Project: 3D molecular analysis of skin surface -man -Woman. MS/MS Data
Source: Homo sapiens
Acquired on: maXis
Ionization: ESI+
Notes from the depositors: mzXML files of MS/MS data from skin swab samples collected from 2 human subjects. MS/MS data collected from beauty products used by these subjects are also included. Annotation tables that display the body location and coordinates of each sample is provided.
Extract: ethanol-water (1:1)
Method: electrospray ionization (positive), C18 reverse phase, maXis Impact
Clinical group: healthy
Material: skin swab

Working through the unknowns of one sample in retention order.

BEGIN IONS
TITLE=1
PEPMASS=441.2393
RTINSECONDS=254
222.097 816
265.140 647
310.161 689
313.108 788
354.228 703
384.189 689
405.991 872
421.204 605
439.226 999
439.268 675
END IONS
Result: Ion formula probably C26H29N6O+.

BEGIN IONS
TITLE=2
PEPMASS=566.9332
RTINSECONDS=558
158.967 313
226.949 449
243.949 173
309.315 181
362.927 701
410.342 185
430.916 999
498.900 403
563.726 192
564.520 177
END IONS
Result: Reads as inorganic or metal-containing ion. Estimated probability 0.65.

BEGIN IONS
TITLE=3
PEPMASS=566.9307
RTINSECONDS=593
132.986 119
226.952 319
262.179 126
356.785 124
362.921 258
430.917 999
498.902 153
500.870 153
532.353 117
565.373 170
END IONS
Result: Reads as inorganic or metal-containing ion. Estimated probability 0.65.

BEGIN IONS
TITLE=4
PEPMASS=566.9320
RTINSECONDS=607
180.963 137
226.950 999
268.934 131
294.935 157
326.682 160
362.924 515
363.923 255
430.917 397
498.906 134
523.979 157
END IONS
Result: Reads as inorganic or metal-containing ion. Estimated probability 0.65.
